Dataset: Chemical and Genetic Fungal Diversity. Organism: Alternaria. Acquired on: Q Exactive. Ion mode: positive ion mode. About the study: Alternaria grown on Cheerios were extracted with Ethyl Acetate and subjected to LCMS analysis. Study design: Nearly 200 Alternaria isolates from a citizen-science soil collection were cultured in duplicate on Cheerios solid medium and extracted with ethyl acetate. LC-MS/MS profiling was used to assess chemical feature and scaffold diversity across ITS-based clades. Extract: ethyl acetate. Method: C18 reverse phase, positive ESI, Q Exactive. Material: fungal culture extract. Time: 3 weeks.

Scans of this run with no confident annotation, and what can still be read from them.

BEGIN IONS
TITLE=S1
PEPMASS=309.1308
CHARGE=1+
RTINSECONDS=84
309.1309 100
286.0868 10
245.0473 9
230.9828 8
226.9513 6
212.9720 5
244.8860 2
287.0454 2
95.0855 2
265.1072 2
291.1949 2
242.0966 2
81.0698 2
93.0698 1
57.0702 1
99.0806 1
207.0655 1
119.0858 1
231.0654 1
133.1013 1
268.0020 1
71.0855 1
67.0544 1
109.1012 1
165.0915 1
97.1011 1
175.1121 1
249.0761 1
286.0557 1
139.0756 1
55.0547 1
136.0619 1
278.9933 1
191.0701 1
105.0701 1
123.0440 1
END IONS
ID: Best ion formula, uncertain: C14H22NaO6+. A better scan would help confirm this.

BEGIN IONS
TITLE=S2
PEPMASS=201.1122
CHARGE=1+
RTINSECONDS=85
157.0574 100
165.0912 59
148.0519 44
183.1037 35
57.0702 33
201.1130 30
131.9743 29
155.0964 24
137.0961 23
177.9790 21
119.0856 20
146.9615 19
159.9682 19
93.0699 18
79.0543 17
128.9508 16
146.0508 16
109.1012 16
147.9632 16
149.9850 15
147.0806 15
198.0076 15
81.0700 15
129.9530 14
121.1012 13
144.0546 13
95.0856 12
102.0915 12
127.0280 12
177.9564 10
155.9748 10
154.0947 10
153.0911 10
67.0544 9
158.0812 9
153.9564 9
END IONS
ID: C10H17O4+; most likely C10H16O4 as [M+H]+. No structure assigned.

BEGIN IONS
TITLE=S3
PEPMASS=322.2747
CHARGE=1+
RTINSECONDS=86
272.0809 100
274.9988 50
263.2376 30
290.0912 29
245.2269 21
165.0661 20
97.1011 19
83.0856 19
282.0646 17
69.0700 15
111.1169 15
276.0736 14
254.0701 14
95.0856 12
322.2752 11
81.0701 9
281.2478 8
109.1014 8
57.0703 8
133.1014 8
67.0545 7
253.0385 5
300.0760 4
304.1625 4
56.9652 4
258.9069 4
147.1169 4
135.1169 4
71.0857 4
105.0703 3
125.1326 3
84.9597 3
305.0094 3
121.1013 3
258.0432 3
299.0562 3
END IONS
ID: Best ion formula, uncertain: C20H36NO2+. This ion alone may not settle the call. Much of the strong signal is not assigned to this ion.

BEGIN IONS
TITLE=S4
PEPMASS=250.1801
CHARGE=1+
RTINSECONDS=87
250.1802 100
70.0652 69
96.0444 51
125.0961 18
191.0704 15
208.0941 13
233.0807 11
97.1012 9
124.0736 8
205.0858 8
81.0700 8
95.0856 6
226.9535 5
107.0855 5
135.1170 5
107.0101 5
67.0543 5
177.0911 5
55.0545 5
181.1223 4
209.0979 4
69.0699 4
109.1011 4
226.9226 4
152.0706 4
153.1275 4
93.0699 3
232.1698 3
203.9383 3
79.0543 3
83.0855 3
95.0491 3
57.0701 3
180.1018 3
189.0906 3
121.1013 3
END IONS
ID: C15H24NO2+; most likely C15H23NO2 as [M+H]+. No structure assigned. (p = 0.87).
Peak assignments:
  250.1802 C15H24NO2+ (precursor)
  232.1698 C15H22NO+ (H2O lost)
  181.1223 C11H17O2+ (C4H7N lost)
  180.1018 C10H14NO2+ (C5H10 lost)
  177.0911 C11H13O2+ (C4H11N lost)
  153.1275 C10H17O+ (C5H7NO lost)
  152.0706 C8H10NO2+ (C7H14 lost)
  135.1170 C10H15+ (C5H9NO2 lost)
  125.0961 C8H13O+ (C7H11NO lost)
  109.1011 C8H13+ (C7H11NO2 lost)
  107.0855 C8H11+ (C7H13NO2 lost)
  97.1012 C7H13+ (C8H11NO2 lost)
  96.0444 C5H6NO+ (C10H18O lost)
  95.0856 C7H11+ (C8H13NO2 lost)
  95.0491 C6H7O+ (C9H17NO lost)
  93.0699 C7H9+ (C8H15NO2 lost)
  83.0855 C6H11+ (C9H13NO2 lost)
  81.0700 C6H9+ (C9H15NO2 lost)
  79.0543 C6H7+ (C9H17NO2 lost)
  70.0652 C4H8N+ (C11H16O2 lost)
  69.0699 C5H9+ (C10H15NO2 lost)
  67.0543 C5H7+ (C10H17NO2 lost)
  57.0701 C4H9+ (C11H15NO2 lost)
  55.0545 C4H7+ (C11H17NO2 lost)
Possible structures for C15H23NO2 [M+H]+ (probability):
  1-(2,3-dihydro-1H-pyrrol-1-yl)-2-methyldec-8-ene-1,3-dione, CC=CCCCCC(=O)C(C)C(=O)N1C=CCC1 45%
  CC=CCCCCC1=C(C)C(=O)N2CCCC2O1 5%
  other 50%

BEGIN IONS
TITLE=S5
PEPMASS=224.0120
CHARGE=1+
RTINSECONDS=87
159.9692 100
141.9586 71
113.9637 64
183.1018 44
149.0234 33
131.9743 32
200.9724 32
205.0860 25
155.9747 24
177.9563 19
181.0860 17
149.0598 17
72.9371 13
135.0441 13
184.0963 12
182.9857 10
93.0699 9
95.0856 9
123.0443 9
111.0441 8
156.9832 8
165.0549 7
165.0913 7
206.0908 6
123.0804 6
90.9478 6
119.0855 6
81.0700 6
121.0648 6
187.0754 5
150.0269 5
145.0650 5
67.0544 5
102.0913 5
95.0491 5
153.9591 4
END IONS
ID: Likely iron adduct ion: FeC7H10N3O2+. (p = 0.90)

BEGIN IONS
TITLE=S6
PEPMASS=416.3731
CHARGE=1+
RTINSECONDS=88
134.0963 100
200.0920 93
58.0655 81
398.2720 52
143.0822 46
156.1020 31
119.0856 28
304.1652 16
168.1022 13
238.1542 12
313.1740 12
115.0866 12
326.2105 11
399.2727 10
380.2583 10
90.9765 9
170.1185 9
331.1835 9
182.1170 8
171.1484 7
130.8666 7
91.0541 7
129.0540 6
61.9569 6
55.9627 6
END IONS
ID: Best ion formula, uncertain: C24H50NO4+. A better scan would help confirm this.

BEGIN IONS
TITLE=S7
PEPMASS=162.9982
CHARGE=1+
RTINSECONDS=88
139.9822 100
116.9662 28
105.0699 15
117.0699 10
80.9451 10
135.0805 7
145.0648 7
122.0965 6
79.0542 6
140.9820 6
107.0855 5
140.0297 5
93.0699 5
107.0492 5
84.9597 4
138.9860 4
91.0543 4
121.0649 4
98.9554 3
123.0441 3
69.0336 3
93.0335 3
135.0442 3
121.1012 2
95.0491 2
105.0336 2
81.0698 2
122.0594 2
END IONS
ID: Likely inorganic or metal-containing ion. A better scan would help confirm this. (p = 0.78)

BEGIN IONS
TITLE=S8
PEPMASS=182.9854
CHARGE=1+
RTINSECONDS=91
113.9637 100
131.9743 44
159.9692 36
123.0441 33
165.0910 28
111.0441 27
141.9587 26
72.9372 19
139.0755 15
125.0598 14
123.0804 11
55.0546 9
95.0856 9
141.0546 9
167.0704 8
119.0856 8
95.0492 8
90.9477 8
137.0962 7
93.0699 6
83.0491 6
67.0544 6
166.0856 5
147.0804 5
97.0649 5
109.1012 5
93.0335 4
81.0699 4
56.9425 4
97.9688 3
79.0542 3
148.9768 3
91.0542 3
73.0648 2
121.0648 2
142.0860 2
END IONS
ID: Likely iron adduct ion: FeC5H7N2O2+. (p = 0.93)

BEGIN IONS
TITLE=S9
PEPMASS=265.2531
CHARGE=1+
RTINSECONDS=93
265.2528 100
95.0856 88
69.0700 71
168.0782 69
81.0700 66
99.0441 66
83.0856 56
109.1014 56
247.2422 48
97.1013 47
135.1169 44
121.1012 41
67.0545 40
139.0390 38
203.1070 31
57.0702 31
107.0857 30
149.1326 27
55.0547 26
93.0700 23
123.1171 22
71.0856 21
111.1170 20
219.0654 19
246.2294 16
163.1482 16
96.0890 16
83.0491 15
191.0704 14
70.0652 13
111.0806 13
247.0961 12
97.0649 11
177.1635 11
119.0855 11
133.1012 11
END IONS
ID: Precursor loses H2O to 247.2422. By mass alone: 163.1482 C12H19+, 149.1326 C11H17+, 135.1169 C10H15+, 123.1171 C9H15+, 121.1012 C9H13+, 111.1170 C8H15+, 111.0806 C7H11O+, 109.1014 C8H13+, 107.0857 C8H11+, 97.1013 C7H13+, 97.0649 C6H9O+, 95.0856 C7H11+, 93.0700 C7H9+, 83.0856 C6H11+, 83.0491 C5H7O+, 81.0700 C6H9+, 71.0856 C5H11+, 69.0700 C5H9+, 67.0545 C5H7+, 57.0702 C4H9+, 55.0547 C4H7+.

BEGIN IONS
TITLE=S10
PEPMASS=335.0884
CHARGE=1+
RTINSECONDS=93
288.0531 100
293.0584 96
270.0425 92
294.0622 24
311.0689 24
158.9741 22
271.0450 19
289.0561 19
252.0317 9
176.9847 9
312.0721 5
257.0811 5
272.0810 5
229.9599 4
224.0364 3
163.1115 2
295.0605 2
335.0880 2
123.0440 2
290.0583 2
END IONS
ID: Likely calcium adduct ion: CaC11H21NO8+. (p = 0.54)

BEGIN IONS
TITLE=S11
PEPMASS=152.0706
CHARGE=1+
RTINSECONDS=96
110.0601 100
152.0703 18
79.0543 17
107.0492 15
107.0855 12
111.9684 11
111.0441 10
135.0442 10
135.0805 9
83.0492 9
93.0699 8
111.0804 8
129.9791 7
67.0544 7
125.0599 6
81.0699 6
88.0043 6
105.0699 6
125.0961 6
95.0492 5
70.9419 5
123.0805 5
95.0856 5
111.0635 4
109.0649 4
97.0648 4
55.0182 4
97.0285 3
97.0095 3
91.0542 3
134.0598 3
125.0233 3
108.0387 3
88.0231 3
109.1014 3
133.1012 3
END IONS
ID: Tentatively Acetaminophen, CC(=O)Nc1ccc(O)cc1 (C8H9NO2, [M+H]+). (p = 0.50).
Peak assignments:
  152.0703 C8H10NO2+ (precursor)
  135.0442 C8H7O2+ (NH3 lost)
  125.0599 C7H9O2+ (HCN lost)
  111.0441 C6H7O2+ (C2H3N lost)
  110.0601 C6H8NO+ (C2H2O lost)
  109.0649 C7H9O+ (HNCO lost)
  107.0492 C7H7O+ (CH3NO lost)
  95.0492 C6H7O+ (C2H3NO lost)
  93.0699 C7H9+ (CHNO2 lost)
  83.0492 C5H7O+ (C3H3NO lost)
  81.0699 C6H9+ (C2HNO2 lost)
  79.0543 C6H7+ (C2H3NO2 lost)
  67.0544 C5H7+ (C3H3NO2 lost)
Possible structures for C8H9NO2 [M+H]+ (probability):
  Acetaminophen, CC(=O)Nc1ccc(O)cc1 50%
  3-Acetamidophenol, CC(=O)Nc1cccc(O)c1 13%
  N-(6-oxocyclohexa-1,4-dien-1-yl)acetamide, CC(=O)NC1=CCC=CC1=O 3%
  other 34%

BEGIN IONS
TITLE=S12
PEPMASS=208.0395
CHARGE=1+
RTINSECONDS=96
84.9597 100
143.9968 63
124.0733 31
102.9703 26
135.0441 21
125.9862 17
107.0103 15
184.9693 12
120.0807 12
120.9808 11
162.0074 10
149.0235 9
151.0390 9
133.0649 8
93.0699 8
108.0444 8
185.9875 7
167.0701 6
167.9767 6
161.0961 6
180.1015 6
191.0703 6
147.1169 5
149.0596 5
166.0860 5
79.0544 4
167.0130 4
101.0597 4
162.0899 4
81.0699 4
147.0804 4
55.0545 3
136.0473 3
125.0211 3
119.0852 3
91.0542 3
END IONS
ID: Likely inorganic or metal-containing ion. A better scan would help confirm this. (p = 0.78)

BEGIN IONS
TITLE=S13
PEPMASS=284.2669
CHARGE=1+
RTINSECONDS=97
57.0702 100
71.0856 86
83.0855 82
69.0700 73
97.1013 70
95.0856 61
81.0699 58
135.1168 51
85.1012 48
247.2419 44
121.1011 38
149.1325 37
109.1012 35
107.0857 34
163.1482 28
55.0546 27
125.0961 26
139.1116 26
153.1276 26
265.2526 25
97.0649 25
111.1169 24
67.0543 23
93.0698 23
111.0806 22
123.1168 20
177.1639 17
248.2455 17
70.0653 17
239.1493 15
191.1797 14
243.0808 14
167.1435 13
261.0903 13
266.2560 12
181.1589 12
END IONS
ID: By mass alone: 83.0855 C6H11+, 81.0699 C6H9+, 71.0856 C5H11+, 70.0653 C4H8N+, 69.0700 C5H9+, 67.0543 C5H7+, 57.0702 C4H9+, 55.0546 C4H7+. Commonly read as 70.0653 (proline immonium), though other structures fit.

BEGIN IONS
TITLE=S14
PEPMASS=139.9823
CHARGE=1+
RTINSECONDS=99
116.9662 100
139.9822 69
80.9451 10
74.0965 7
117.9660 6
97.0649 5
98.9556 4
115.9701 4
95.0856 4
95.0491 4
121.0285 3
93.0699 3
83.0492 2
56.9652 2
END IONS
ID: Unassigned.

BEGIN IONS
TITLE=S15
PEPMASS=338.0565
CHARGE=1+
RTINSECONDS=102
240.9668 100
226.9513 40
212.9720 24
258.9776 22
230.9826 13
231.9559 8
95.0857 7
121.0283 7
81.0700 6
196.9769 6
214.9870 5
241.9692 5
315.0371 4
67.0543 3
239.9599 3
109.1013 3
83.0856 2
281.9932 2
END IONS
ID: Likely inorganic or metal-containing ion. (p = 0.80)

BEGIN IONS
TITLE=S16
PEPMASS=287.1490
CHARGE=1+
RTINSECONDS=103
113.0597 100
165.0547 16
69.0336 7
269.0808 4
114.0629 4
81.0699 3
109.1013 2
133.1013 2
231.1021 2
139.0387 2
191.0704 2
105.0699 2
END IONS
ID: Tentatively C=C(C)C(=O)OCCOCCOCCOC(=O)C(=C)C (C14H22O6, [M+H]+). Likely class: Carboxylic acids and derivatives. (p = 0.69).
Peak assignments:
  113.0597 C6H9O2+ (C8H14O4 lost)
  69.0336 C4H5O+
Possible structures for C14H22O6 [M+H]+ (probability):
  C=C(C)C(=O)OCCOCCOCCOC(=O)C(=C)C 69%
  other 31%
